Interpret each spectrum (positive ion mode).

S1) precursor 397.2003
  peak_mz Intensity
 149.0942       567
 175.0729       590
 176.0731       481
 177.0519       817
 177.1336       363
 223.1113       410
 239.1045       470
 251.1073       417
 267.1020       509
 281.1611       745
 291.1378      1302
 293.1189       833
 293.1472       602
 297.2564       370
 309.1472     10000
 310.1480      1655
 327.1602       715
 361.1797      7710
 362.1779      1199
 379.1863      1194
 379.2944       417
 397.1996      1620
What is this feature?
Tentative composition C24H29O5+. Another ion of the same compound would help confirm this. Observed at 13.3 min.

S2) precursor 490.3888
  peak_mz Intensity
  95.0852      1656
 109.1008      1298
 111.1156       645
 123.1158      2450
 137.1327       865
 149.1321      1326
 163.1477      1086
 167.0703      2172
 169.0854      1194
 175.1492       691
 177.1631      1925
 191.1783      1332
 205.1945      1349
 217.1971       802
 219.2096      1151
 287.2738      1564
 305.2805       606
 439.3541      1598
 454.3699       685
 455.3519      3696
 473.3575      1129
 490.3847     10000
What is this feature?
Tentative composition C30H52NO4+. Confidence 0.80. Observed at 13.2 min.
Peaks: 95.0852 = C7H11+ | 109.1008 = C8H13+ | 111.1156 = C8H15+ | 123.1158 = C9H15+ | 137.1327 = C10H17+ | 149.1321 = C11H17+ | 163.1477 = C12H19+ | 167.0703 = C9H11O3+ | 169.0854 = C9H13O3+ | 177.1631 = C13H21+ | 191.1783 = C14H23+ | 205.1945 = C15H25+ | 219.2096 = C16H27+ | 490.3847 = precursor

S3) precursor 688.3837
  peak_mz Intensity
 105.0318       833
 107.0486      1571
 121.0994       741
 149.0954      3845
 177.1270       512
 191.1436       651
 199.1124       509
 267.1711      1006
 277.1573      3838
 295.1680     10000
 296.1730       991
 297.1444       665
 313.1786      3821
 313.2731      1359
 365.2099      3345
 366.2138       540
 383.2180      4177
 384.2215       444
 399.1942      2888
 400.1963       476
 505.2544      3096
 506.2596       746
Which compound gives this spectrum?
By mass alone: 149.0954 C10H13O+, 107.0486 C7H7O+. Observed at 13.4 min.

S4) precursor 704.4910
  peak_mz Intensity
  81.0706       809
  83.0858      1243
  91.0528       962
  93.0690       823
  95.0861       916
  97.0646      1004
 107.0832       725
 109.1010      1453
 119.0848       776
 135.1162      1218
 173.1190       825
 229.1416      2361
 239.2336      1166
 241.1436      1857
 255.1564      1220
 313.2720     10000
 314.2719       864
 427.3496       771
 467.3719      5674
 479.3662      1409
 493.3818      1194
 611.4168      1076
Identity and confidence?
Tentative composition C37H70NO11+. Confidence 0.77. Observed at 13.5 min.
Peaks: 83.0858 = C6H11+ | 91.0528 = C7H7+ | 93.0690 = C7H9+ | 97.0646 = C6H9O+ | 109.1010 = C8H13+ | 119.0848 = C9H11+ | 135.1162 = C10H15+ | 229.1416 = C12H21O4+ | 255.1564 = C14H23O4+ | 313.2720 = C19H37O3+ | 467.3719 = C28H51O5+

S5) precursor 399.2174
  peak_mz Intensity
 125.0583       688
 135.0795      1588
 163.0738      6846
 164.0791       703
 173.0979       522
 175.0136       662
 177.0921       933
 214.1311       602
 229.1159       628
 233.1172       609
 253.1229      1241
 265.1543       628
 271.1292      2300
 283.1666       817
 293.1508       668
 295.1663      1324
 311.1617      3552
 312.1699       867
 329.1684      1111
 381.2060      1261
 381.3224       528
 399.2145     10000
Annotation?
Precursor loses H2O to 381.2060. By mass alone: 135.0795 C9H11O+. Observed at 13.2 min.

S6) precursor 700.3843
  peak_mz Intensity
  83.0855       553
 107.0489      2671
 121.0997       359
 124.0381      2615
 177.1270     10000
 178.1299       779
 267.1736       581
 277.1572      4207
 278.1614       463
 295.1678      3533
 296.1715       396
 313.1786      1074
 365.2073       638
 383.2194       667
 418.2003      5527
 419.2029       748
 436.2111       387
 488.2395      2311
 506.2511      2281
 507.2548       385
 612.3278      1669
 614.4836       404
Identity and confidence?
By mass alone: 107.0489 C7H7O+, 83.0855 C6H11+. Observed at 13.3 min.

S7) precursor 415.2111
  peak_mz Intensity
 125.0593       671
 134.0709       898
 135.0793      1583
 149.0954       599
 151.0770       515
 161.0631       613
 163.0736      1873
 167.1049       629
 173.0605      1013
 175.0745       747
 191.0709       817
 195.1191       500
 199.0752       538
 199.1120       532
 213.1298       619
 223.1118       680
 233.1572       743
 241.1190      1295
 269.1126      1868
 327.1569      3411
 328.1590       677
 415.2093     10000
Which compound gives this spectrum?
By mass alone: 149.0954 C10H13O+, 125.0593 C7H9O2+. Observed at 13.3 min.

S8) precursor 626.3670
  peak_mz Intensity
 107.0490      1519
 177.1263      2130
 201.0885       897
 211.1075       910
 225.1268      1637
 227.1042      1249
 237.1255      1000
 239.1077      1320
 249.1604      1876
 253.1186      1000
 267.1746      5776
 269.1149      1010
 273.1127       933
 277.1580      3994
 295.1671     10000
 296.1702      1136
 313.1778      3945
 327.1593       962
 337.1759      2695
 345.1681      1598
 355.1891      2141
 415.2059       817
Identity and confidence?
Likely formula C36H48O8 ([M+NH4]+, ion C36H52NO8+). Confidence 0.85. Observed at 13.2 min.
Peaks: 107.0490 = C7H7O+ | 177.1263 = C12H17O+ | 225.1268 = C16H17O+ | 237.1255 = C17H17O+ | 269.1149 = C17H17O3+ | 277.1580 = C20H21O+ | 295.1671 = C20H23O2+ | 313.1778 = C20H25O3+ | 345.1681 = C20H25O5+ | 355.1891 = C22H27O4+

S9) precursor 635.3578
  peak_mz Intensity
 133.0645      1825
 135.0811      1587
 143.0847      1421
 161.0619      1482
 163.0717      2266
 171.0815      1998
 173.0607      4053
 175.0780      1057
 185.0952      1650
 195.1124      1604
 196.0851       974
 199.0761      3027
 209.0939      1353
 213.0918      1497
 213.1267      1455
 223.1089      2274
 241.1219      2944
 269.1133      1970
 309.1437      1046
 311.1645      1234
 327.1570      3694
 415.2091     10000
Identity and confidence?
By mass alone: 143.0847 C11H11+. Observed at 13.4 min.

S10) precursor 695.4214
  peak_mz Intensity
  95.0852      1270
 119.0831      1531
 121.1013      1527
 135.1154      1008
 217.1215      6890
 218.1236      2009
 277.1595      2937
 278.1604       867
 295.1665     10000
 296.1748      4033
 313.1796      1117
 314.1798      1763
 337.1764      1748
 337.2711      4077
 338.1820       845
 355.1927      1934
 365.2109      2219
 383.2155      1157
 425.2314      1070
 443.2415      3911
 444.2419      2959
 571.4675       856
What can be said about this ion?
By mass alone: 135.1154 C10H15+, 95.0852 C7H11+. Observed at 13.3 min.

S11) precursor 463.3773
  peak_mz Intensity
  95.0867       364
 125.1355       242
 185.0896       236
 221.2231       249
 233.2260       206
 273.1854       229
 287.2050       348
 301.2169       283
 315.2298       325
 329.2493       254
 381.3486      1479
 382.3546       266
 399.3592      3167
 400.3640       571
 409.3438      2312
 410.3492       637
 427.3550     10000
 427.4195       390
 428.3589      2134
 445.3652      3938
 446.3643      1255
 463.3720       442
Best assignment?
Likely formula C29H50O4 ([M+H]+, ion C29H51O4+). A better scan would help confirm this. Confidence 0.84. Observed at 13.0 min.
Peaks: 381.3486 = C28H45+ | 399.3592 = C28H47O+ | 409.3438 = C29H45O+ | 427.3550 = C29H47O2+ | 445.3652 = C29H49O3+ | 463.3720 = precursor

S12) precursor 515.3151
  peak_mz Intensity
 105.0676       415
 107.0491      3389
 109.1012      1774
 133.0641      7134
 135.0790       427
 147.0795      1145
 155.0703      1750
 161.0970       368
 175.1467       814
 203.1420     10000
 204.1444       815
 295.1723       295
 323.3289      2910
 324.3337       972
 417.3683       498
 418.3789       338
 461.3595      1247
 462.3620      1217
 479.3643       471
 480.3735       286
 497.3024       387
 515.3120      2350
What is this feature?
Tentative composition C34H43O4+. Another ion of the same compound would help confirm this. Confidence 0.88. Observed at 13.1 min.
Peaks: 107.0491 = C7H7O+ | 109.1012 = C8H13+ | 133.0641 = C9H9O+ | 135.0790 = C9H11O+ | 147.0795 = C10H11O+ | 155.0703 = C8H11O3+ | 175.1467 = C13H19+ | 203.1420 = C14H19O+ | 515.3120 = precursor

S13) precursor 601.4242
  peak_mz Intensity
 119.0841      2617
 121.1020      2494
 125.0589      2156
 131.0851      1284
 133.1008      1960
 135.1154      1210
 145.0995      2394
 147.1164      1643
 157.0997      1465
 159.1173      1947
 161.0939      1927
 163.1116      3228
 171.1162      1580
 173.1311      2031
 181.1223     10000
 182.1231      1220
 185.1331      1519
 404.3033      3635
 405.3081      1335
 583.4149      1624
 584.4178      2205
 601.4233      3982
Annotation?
Ion formula C40H57O4+; adduct and structure open. Likely class: Prenol lipids. Confidence 1.00. Observed at 13.4 min.
Peaks: 119.0841 = C9H11+ | 125.0589 = C7H9O2+ | 131.0851 = C10H11+ | 135.1154 = C10H15+ | 145.0995 = C11H13+ | 147.1164 = C11H15+ | 157.0997 = C12H13+ | 163.1116 = C11H15O+ | 171.1162 = C13H15+ | 173.1311 = C13H17+ | 404.3033 = C29H40O+• | 584.4178 = C40H56O3+• | 601.4233 = precursor

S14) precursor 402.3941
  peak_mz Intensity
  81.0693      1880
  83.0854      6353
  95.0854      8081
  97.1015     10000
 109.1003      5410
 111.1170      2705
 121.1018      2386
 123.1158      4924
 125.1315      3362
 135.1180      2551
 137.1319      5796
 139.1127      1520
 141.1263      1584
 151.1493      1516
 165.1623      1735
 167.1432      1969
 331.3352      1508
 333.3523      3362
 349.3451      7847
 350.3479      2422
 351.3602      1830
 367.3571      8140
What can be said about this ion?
Likely formula C24H48O3 ([M+NH4]+, ion C24H52NO3+). Likely class: Fatty Acyls. Confidence 0.81. Observed at 13.5 min.
Peaks: 81.0693 = C6H9+ | 83.0854 = C6H11+ | 95.0854 = C7H11+ | 97.1015 = C7H13+ | 109.1003 = C8H13+ | 111.1170 = C8H15+ | 123.1158 = C9H15+ | 125.1315 = C9H17+ | 137.1319 = C10H17+ | 141.1263 = C9H17O+ | 165.1623 = C12H21+ | 331.3352 = C24H43+ | 349.3451 = C24H45O+

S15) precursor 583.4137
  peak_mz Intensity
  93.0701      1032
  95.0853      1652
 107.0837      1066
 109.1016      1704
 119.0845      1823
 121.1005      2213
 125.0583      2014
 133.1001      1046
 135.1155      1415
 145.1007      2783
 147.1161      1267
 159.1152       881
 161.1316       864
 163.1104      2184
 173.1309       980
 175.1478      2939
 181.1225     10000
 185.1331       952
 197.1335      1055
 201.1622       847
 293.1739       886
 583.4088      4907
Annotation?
Ion formula C40H55O3+; adduct and structure open. Likely class: Prenol lipids. Confidence 0.97. Observed at 13.1 min.
Peaks: 93.0701 = C7H9+ | 95.0853 = C7H11+ | 119.0845 = C9H11+ | 125.0583 = C7H9O2+ | 135.1155 = C10H15+ | 145.1007 = C11H13+ | 147.1161 = C11H15+ | 159.1152 = C12H15+ | 163.1104 = C11H15O+ | 173.1309 = C13H17+ | 175.1478 = C13H19+ | 201.1622 = C15H21+ | 583.4088 = precursor

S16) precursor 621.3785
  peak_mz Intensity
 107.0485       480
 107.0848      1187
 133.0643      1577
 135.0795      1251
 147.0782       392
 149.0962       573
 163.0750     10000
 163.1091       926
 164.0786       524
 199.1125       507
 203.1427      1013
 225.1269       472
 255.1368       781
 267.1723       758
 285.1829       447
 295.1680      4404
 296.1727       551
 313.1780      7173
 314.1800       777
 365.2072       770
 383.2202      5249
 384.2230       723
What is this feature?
Tentative composition C38H53O7+. Confidence 0.64. Observed at 12.9 min.
Peaks: 107.0485 = C7H7O+ | 107.0848 = C8H11+ | 133.0643 = C9H9O+ | 135.0795 = C9H11O+ | 149.0962 = C10H13O+ | 163.0750 = C10H11O2+ | 203.1427 = C14H19O+ | 225.1269 = C16H17O+ | 255.1368 = C17H19O2+ | 267.1723 = C19H23O+ | 285.1829 = C19H25O2+ | 295.1680 = C20H23O2+ | 313.1780 = C20H25O3+ | 383.2202 = C24H31O4+

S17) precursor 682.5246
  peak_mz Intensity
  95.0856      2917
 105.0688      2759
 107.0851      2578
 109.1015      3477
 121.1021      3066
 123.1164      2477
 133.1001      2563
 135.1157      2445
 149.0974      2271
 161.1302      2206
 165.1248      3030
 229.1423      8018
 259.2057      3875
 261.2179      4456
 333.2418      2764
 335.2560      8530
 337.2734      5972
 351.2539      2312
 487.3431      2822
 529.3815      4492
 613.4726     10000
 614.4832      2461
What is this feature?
Tentative composition C39H72NO8+. Observed at 13.3 min.

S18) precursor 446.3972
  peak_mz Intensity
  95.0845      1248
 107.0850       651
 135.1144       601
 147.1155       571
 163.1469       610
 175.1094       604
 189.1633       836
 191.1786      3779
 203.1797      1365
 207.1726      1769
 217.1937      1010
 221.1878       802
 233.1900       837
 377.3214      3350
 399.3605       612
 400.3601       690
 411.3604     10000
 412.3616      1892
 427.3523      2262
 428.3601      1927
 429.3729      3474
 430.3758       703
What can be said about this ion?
Likely formula C29H48O2 ([M+NH4]+, ion C29H52NO2+). Confidence 0.83. Observed at 13.0 min.
Peaks: 95.0845 = C7H11+ | 107.0850 = C8H11+ | 147.1155 = C11H15+ | 163.1469 = C12H19+ | 189.1633 = C14H21+ | 191.1786 = C14H23+ | 207.1726 = C14H23O+ | 217.1937 = C16H25+ | 221.1878 = C15H25O+ | 399.3605 = C28H47O+ | 411.3604 = C29H47O+

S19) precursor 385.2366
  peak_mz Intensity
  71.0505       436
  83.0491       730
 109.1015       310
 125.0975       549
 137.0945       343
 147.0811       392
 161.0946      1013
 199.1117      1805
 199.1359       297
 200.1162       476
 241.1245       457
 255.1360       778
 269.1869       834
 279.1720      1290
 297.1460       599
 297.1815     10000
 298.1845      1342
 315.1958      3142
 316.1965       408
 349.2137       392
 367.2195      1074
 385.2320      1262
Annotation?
Tentative composition C24H33O4+. A better scan would help confirm this. Some main peaks are unassigned, so the spectrum may be mixed. Observed at 13.0 min.

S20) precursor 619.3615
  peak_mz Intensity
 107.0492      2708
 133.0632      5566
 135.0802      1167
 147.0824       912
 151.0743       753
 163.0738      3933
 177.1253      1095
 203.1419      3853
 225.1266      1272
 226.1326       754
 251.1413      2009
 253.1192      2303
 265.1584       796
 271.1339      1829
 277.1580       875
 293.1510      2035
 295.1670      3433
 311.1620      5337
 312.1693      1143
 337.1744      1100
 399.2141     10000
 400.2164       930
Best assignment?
By mass alone: 135.0802 C9H11O+, 107.0492 C7H7O+. Observed at 13.2 min.

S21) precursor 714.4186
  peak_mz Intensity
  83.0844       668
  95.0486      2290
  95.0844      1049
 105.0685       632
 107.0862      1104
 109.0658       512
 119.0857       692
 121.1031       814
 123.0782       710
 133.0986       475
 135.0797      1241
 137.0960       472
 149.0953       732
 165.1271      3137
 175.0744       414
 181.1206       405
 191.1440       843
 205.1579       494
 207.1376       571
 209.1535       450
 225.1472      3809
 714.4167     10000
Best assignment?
By mass alone: 165.1271 C11H17O+, 149.0953 C10H13O+, 137.0960 C9H13O+, 135.0797 C9H11O+, 105.0685 C8H9+, 95.0844 C7H11+, 95.0486 C6H7O+, 83.0844 C6H11+. Observed at 13.2 min.

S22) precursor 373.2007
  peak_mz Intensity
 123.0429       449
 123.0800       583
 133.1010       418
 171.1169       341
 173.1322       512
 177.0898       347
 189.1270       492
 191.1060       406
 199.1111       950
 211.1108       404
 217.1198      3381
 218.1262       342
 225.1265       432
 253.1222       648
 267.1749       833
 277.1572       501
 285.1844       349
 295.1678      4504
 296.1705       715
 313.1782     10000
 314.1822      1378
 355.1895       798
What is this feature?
Likely formula C22H28O5 ([M+H]+, ion C22H29O5+). Confidence 0.83. Observed at 13.1 min.
Peaks: 123.0429 = C7H7O2+ | 123.0800 = C8H11O+ | 173.1322 = C13H17+ | 189.1270 = C13H17O+ | 191.1060 = C12H15O2+ | 199.1111 = C14H15O+ | 211.1108 = C15H15O+ | 225.1265 = C16H17O+ | 277.1572 = C20H21O+ | 295.1678 = C20H23O2+ | 313.1782 = C20H25O3+ | 355.1895 = C22H27O4+

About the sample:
Organism or sample type: Euphorbia amygdaloides
Acquired on: Maxis II q-TOF
Preparation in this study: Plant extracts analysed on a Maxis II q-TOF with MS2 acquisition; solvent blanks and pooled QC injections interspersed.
Data set: Various plant parts
Keywords: Euphorbia, LC-MS
MassIVE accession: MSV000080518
